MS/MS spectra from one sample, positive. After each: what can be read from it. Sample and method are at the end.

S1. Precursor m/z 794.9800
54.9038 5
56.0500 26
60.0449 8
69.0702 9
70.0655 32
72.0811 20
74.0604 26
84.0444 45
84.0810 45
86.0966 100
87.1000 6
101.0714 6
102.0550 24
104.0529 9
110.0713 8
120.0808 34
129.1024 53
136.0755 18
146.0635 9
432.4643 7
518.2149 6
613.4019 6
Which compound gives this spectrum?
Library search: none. Formula: undetermined. By mass alone: 129.1024 C6H13N2O+, 120.0808 C8H10N+, 110.0713 C5H8N3+, 102.0550 C4H8NO2+, 101.0714 C4H9N2O+, 86.0966 C5H12N+, 84.0810 C5H10N+, 84.0444 C4H6NO+, 74.0604 C3H8NO+, 72.0811 C4H10N+, 70.0655 C4H8N+, 69.0702 C5H9+, 60.0449 C2H6NO+, 56.0500 C3H6N+. Often a marker: 120.0808 (phenylalanine immonium), 86.0966 (leucine or isoleucine immonium), 84.0810 (lysine or pipecolate immonium); isomers are possible. RT = 6.0 min

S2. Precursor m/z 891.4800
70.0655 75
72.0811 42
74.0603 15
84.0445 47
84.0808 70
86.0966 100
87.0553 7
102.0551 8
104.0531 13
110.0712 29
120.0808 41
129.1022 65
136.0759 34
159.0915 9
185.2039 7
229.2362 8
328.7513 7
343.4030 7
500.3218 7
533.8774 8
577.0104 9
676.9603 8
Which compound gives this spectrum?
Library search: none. Formula: undetermined. By mass alone: 159.0915 C10H11N2+, 136.0759 C8H10NO+, 129.1022 C6H13N2O+, 120.0808 C8H10N+, 110.0712 C5H8N3+, 102.0551 C4H8NO2+, 87.0553 C3H7N2O+, 86.0966 C5H12N+, 84.0808 C5H10N+, 84.0445 C4H6NO+, 74.0603 C3H8NO+, 72.0811 C4H10N+, 70.0655 C4H8N+. Often a marker: 136.0759 (tyrosine immonium), 120.0808 (phenylalanine immonium), 110.0712 (histidine immonium); isomers are possible. RT = 4.5 min

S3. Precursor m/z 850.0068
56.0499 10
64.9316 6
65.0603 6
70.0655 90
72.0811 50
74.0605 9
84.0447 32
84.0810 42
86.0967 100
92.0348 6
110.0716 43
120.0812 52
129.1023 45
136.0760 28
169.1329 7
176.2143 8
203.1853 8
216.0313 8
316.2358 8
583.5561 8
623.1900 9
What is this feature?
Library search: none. Formula: undetermined. By mass alone: 136.0760 C8H10NO+, 129.1023 C6H13N2O+, 120.0812 C8H10N+, 110.0716 C5H8N3+, 86.0967 C5H12N+, 84.0810 C5H10N+, 84.0447 C4H6NO+, 74.0605 C3H8NO+, 72.0811 C4H10N+, 70.0655 C4H8N+, 56.0499 C3H6N+. Often a marker: 136.0760 (tyrosine immonium), 120.0812 (phenylalanine immonium), 110.0716 (histidine immonium); isomers are possible. RT = 5.3 min

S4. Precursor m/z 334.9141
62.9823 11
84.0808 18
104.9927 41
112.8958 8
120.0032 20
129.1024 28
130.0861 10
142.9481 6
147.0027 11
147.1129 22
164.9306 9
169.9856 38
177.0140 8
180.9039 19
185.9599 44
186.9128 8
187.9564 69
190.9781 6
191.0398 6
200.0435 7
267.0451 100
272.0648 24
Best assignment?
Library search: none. Formula: undetermined. By mass alone: 129.1024 C6H13N2O+, 84.0808 C5H10N+. Often a marker: 84.0808 (lysine or pipecolate immonium); isomers are possible. RT = 0.2 min

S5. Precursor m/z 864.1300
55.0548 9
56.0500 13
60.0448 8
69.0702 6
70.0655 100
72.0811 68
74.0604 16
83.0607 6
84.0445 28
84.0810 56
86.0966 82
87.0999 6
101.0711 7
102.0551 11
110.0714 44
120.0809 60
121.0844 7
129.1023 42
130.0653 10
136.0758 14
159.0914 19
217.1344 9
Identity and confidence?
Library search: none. Formula: undetermined. By mass alone: 159.0914 C10H11N2+, 136.0758 C8H10NO+, 130.0653 C9H8N+, 129.1023 C6H13N2O+, 120.0809 C8H10N+, 110.0714 C5H8N3+, 102.0551 C4H8NO2+, 101.0711 C4H9N2O+, 86.0966 C5H12N+, 84.0810 C5H10N+, 84.0445 C4H6NO+, 83.0607 C4H7N2+, 74.0604 C3H8NO+, 72.0811 C4H10N+, 70.0655 C4H8N+, 69.0702 C5H9+, 60.0448 C2H6NO+, 56.0500 C3H6N+, 55.0548 C4H7+. Often a marker: 159.0914 (tryptophan immonium), 120.0809 (phenylalanine immonium), 110.0714 (histidine immonium); isomers are possible. RT = 4.6 min

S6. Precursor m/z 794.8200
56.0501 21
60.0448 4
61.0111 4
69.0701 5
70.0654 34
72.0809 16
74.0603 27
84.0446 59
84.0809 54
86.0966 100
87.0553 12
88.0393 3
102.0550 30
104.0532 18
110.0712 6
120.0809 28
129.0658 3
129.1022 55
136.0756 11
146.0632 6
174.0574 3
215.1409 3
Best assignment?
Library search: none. Formula: undetermined. By mass alone: 136.0756 C8H10NO+, 129.1022 C6H13N2O+, 120.0809 C8H10N+, 110.0712 C5H8N3+, 102.0550 C4H8NO2+, 87.0553 C3H7N2O+, 86.0966 C5H12N+, 84.0809 C5H10N+, 84.0446 C4H6NO+, 74.0603 C3H8NO+, 72.0809 C4H10N+, 70.0654 C4H8N+, 69.0701 C5H9+, 56.0501 C3H6N+. Often a marker: 120.0809 (phenylalanine immonium), 86.0966 (leucine or isoleucine immonium), 84.0809 (lysine or pipecolate immonium); isomers are possible. RT = 12.0 min

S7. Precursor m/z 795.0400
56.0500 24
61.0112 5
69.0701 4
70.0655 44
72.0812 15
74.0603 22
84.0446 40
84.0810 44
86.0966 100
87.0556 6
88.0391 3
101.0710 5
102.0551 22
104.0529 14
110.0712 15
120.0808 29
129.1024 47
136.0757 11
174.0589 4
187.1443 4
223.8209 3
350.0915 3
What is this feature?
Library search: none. Formula: undetermined. By mass alone: 136.0757 C8H10NO+, 129.1024 C6H13N2O+, 120.0808 C8H10N+, 110.0712 C5H8N3+, 102.0551 C4H8NO2+, 101.0710 C4H9N2O+, 87.0556 C3H7N2O+, 86.0966 C5H12N+, 84.0810 C5H10N+, 84.0446 C4H6NO+, 74.0603 C3H8NO+, 72.0812 C4H10N+, 70.0655 C4H8N+, 56.0500 C3H6N+. Often a marker: 120.0808 (phenylalanine immonium), 110.0712 (histidine immonium), 86.0966 (leucine or isoleucine immonium); isomers are possible. RT = 5.5 min

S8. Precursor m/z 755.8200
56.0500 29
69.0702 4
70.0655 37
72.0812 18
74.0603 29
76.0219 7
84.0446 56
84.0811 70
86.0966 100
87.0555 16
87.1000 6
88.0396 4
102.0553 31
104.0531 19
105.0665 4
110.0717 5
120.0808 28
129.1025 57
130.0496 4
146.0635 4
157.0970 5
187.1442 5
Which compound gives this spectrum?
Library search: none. Formula: undetermined. By mass alone: 129.1025 C6H13N2O+, 120.0808 C8H10N+, 102.0553 C4H8NO2+, 87.0555 C3H7N2O+, 86.0966 C5H12N+, 84.0811 C5H10N+, 84.0446 C4H6NO+, 74.0603 C3H8NO+, 72.0812 C4H10N+, 70.0655 C4H8N+, 56.0500 C3H6N+. Often a marker: 120.0808 (phenylalanine immonium), 86.0966 (leucine or isoleucine immonium), 84.0811 (lysine or pipecolate immonium); isomers are possible. RT = 4.1 min

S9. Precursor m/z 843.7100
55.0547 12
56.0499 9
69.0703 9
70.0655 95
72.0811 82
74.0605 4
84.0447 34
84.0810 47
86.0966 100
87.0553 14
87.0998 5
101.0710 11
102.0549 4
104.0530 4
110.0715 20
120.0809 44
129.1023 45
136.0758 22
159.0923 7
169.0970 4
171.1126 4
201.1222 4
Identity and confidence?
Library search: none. Formula: undetermined. By mass alone: 159.0923 C10H11N2+, 136.0758 C8H10NO+, 129.1023 C6H13N2O+, 120.0809 C8H10N+, 110.0715 C5H8N3+, 101.0710 C4H9N2O+, 87.0553 C3H7N2O+, 86.0966 C5H12N+, 84.0810 C5H10N+, 84.0447 C4H6NO+, 72.0811 C4H10N+, 70.0655 C4H8N+, 69.0703 C5H9+, 56.0499 C3H6N+, 55.0547 C4H7+. Often a marker: 136.0758 (tyrosine immonium), 120.0809 (phenylalanine immonium), 110.0715 (histidine immonium); isomers are possible. RT = 4.7 min

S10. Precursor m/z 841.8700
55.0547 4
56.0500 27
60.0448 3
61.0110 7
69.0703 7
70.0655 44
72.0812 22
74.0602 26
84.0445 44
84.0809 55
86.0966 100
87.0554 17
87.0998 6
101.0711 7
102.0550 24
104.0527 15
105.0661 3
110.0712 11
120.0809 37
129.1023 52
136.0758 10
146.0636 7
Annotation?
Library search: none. Formula: undetermined. By mass alone: 136.0758 C8H10NO+, 129.1023 C6H13N2O+, 120.0809 C8H10N+, 110.0712 C5H8N3+, 102.0550 C4H8NO2+, 101.0711 C4H9N2O+, 87.0554 C3H7N2O+, 86.0966 C5H12N+, 84.0809 C5H10N+, 84.0445 C4H6NO+, 74.0602 C3H8NO+, 72.0812 C4H10N+, 70.0655 C4H8N+, 69.0703 C5H9+, 56.0500 C3H6N+. Often a marker: 120.0809 (phenylalanine immonium), 86.0966 (leucine or isoleucine immonium), 84.0809 (lysine or pipecolate immonium); isomers are possible. RT = 4.9 min

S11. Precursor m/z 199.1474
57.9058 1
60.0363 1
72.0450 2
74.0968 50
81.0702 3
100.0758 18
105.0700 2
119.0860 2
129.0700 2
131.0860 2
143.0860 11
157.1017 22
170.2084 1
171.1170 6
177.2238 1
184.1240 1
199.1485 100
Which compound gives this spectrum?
Ion formula probably C15H19+. RT = 3.7 min

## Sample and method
Sample origin: Mus musculus
MS platform: Q Exactive
Study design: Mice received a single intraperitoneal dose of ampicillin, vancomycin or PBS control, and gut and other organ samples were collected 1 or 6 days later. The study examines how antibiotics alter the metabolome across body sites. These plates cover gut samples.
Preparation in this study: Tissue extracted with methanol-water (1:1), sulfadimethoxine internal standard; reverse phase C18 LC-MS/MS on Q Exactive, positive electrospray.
Extract: methanol-water (1:1)
Material: gallbladder
Method: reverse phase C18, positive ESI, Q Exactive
Study: ABX 3D Mouse Plates 1-16
Keywords: 3DMouse
Accession: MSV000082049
